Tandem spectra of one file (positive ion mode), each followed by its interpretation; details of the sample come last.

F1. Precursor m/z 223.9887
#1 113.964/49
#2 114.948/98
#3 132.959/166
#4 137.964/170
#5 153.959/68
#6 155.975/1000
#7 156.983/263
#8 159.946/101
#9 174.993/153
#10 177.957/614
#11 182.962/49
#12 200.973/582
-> Likely inorganic or metal-containing ion. Eluted at 8.1 min.

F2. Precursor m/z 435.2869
#1 113.000/498 CH6O4P+
#2 169.026/1000 C4H10O5P+
#3 184.074/55
#4 331.177/103
#5 349.189/83
-> C22H44O6P+; most likely C22H43O6P as [M+H]+. No structure assigned. A better scan would help confirm this. Eluted at 8.4 min.
Structure candidates for C22H43O6P [M+H]+, most likely first: CCCCCCCCC=CCCCCCCC=COCC(O)COP(=O)(O)OC (in silico) 0.13; none of these 0.87

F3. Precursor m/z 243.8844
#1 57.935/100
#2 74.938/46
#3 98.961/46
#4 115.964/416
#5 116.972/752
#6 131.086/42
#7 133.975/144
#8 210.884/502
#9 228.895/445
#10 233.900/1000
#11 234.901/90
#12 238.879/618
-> Likely inorganic or metal-containing ion. Eluted at 8.5 min.

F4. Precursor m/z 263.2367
#1 67.055/451 C5H7+ (loss of C13H24O)
#2 81.070/820 C6H9+ (loss of C12H22O)
#3 91.054/88 C7H7+ (loss of C11H24O)
#4 93.070/304 C7H9+ (loss of C11H22O)
#5 95.086/895 C7H11+ (loss of C11H20O)
#6 109.101/533 C8H13+ (loss of C10H18O)
#7 119.086/181 C9H11+ (loss of C9H20O)
#8 121.101/292 C9H13+ (loss of C9H18O)
#9 123.117/258 C9H15+ (loss of C9H16O)
#10 133.101/254 C10H13+ (loss of C8H18O)
#11 135.117/214 C10H15+ (loss of C8H16O)
#12 147.117/206 C11H15+ (loss of C7H16O)
#13 149.133/183 C11H17+ (loss of C7H14O)
#14 161.133/158 C12H17+ (loss of C6H14O)
#15 163.148/93 C12H19+ (loss of C6H12O)
#16 175.148/147 C13H19+ (loss of C5H12O)
#17 245.227/676 C18H29+ (loss of H2O)
#18 263.237/1000 C18H31O+ (precursor)
-> Ion formula C18H31O+; adduct and structure open. Eluted at 8.2 min.

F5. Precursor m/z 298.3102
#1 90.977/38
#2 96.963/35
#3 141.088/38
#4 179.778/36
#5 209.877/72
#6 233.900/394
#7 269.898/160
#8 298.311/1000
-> Best ion formula, uncertain: C19H40NO+. Eluted at 8.5 min.

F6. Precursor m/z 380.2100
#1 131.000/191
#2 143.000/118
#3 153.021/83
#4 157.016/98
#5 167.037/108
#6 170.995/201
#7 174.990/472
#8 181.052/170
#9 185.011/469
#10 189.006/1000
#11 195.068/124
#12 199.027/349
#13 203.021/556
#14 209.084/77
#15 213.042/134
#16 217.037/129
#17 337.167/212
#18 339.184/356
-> Likely metal adduct ion. Eluted at 8.3 min.

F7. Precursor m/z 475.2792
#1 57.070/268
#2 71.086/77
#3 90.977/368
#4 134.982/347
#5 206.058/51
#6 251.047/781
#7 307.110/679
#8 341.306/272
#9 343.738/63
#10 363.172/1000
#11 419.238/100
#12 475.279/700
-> Best ion formula, uncertain: C22H45NaO7P+. Eluted at 8.4 min.

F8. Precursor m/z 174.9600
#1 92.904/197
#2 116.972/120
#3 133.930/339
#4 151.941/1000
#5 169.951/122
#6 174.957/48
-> Likely inorganic or metal-containing ion. Eluted at 8.4 min.

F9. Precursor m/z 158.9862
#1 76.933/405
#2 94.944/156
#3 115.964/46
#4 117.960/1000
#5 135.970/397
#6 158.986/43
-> Likely inorganic or metal-containing ion. Eluted at 8.5 min.

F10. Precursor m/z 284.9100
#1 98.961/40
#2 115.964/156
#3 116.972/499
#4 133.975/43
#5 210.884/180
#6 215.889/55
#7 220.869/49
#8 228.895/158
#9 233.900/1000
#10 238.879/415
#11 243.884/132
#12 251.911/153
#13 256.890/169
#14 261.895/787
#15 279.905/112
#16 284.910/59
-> Likely inorganic or metal-containing ion. Eluted at 8.5 min.

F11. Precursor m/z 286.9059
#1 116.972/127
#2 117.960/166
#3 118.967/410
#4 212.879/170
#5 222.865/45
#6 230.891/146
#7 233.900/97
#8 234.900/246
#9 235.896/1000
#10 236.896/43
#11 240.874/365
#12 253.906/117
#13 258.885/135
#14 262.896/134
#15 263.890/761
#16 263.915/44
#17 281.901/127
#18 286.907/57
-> Likely inorganic or metal-containing ion. Eluted at 8.4 min.

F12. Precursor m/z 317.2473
#1 67.055/97 C5H7+
#2 81.070/238 C6H9+
#3 91.055/132 C7H7+
#4 95.086/138 C7H11+
#5 107.086/95 C8H11+
#6 109.102/122 C8H13+
#7 115.964/130
#8 117.960/103
#9 119.086/202 C9H11+ (loss of C12H22O2)
#10 121.101/111 C9H13+ (loss of C12H20O2)
#11 133.101/254 C10H13+ (loss of C11H20O2)
#12 135.117/109 C10H15+ (loss of C11H18O2)
#13 147.117/238 C11H15+ (loss of C10H18O2)
#14 161.133/224 C12H17+ (loss of C9H16O2)
#15 243.211/87 C18H27+ (loss of C3H6O2)
#16 267.210/120 C20H27+ (loss of CH6O2)
#17 285.222/102 C20H29O+ (loss of CH4O)
#18 317.248/1000 C21H33O2+ (precursor)
-> Tentatively the lipid FA 20:5 methyl ester (C21H32O2, [M+H]+). Eluted at 8.4 min.

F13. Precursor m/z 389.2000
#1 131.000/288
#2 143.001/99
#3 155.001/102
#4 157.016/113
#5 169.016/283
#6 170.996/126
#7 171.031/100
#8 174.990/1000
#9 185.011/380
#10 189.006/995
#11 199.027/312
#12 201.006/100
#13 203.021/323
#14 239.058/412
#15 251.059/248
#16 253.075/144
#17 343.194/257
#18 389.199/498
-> Likely metal adduct ion. Eluted at 8.3 min.

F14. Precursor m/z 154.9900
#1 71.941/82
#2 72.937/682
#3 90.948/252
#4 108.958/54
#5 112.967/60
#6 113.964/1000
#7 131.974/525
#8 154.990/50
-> Likely inorganic or metal-containing ion. Eluted at 8.5 min.

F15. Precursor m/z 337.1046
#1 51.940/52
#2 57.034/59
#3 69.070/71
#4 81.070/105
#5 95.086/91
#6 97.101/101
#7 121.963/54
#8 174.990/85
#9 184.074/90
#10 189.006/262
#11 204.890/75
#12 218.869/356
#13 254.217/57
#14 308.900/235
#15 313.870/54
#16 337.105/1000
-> Best ion formula, uncertain: C18H18NaO5+. Eluted at 8.3 min.

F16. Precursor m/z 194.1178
#1 58.066/166 C3H8N+ (loss of C8H8O2)
#2 71.940/31
#3 107.049/32 C7H7O+ (loss of C4H9NO)
#4 111.968/78
#5 112.967/140
#6 129.979/46
#7 130.977/49
#8 135.044/590 C8H7O2+ (loss of C3H9N)
#9 152.082/33
#10 194.118/1000 C11H16NO2+ (precursor)
-> C11H16NO2+; most likely C11H16NO2 as [M]+. No structure assigned. Eluted at 8.5 min.
Structure candidates for C11H16NO2 [M]+, most likely first: (4-carboxyphenyl)methyl-trimethylazanium, C[N+](C)(C)Cc1ccc(C(=O)O)cc1 0.50; none of these 0.50

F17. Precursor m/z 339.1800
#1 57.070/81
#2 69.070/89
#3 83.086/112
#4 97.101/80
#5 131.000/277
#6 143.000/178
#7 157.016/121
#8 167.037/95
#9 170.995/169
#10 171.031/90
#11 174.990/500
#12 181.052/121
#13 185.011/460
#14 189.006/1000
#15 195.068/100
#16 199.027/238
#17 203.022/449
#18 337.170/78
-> Likely metal adduct ion. Eluted at 8.3 min.

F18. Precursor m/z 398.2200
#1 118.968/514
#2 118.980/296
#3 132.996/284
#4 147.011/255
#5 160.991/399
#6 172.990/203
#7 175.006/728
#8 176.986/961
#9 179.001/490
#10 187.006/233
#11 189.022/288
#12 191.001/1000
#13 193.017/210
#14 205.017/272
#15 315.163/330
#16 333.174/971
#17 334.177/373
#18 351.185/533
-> Tentative formulas, best first: C17H36NO7S+ 0.14. Eluted at 8.2 min.

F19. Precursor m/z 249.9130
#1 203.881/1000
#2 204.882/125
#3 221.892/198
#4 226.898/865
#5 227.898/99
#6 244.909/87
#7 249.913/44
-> Likely inorganic or metal-containing ion. Eluted at 8.2 min.

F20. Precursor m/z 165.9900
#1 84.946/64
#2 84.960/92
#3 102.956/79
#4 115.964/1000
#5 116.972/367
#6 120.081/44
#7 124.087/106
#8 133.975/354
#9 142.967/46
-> Likely inorganic or metal-containing ion. Eluted at 8.2 min.

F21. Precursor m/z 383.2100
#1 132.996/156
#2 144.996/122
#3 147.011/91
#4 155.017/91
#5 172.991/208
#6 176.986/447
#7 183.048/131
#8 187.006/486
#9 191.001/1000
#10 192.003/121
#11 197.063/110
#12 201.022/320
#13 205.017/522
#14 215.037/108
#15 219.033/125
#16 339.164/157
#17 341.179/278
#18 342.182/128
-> Tentative formulas, best first: C17H35O7S+ 0.72. Top candidate: [M+H]+ of C17H34O7S. Under C17H35O7S+: main product ions: 205.017 C7H9O5S+, 201.022 C8H9O4S+, 197.063 C10H13O2S+, 191.001 C6H7O5S+, 187.006 C7H7O4S+, 183.048 C9H11O2S+, 176.986 C5H5O5S+, 172.991 C6H5O4S+, 155.017 C7H7O2S+, 147.011 C5H7O3S+, 144.996 C5H5O3S+, 132.996 C4H5O3S+. Eluted at 8.3 min.

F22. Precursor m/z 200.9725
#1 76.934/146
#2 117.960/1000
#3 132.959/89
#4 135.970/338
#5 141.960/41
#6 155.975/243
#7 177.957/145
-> Likely inorganic or metal-containing ion. Eluted at 8.5 min.

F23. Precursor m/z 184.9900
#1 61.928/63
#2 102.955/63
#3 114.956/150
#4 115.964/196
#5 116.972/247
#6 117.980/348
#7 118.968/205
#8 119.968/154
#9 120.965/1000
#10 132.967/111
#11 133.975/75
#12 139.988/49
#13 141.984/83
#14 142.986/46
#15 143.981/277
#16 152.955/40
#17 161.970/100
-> Likely inorganic or metal-containing ion. Eluted at 8.5 min.

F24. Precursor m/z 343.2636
#1 67.055/157 C5H7+
#2 81.070/204 C6H9+
#3 91.054/159 C7H7+
#4 93.070/203 C7H9+
#5 95.086/172 C7H11+
#6 107.086/177 C8H11+
#7 109.101/164 C8H13+
#8 119.086/182 C9H11+
#9 121.101/244 C9H13+
#10 131.086/221 C10H11+
#11 133.101/256 C10H13+
#12 145.101/193 C11H13+ (loss of C12H22O2)
#13 147.117/223 C11H15+ (loss of C12H20O2)
#14 159.117/192 C12H15+ (loss of C11H20O2)
#15 173.133/182 C13H17+ (loss of C10H18O2)
#16 269.227/171 C20H29+ (loss of C3H6O2)
#17 311.237/215 C22H31O+ (loss of CH4O)
#18 343.264/1000 C23H35O2+ (precursor)
-> Tentatively the lipid FA 22:6 methyl ester (C23H34O2, [M+H]+). Eluted at 8.6 min.

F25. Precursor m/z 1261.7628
#1 60.045/157 C2H6NO+
#2 84.045/56 C4H6NO+
#3 96.044/60 C5H6NO+
#4 97.029/51 C5H5O2+
#5 98.060/62 C5H8NO+
#6 126.055/436 C6H8NO2+
#7 127.039/54 C6H7O3+
#8 138.055/495 C7H8NO2+
#9 144.066/480 C6H10NO3+
#10 168.066/233 C8H10NO3+
#11 186.076/962 C8H12NO4+
#12 204.087/1000 C8H14NO5+
#13 366.140/590 C14H24NO10+
-> Best ion formula, uncertain: C60H113N2O25+. Another ion of the same compound would help confirm this. Eluted at 8.3 min.

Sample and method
Sample origin: Mus musculus
MS platform: Q Exactive
Preparation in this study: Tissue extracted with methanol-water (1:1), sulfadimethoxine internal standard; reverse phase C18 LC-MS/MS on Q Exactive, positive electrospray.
Run details: method: reverse phase C18, positive ESI, Q Exactive; extract: methanol-water (1:1); material: ileum
Data set: ABX 3D Mouse Plates 1-16
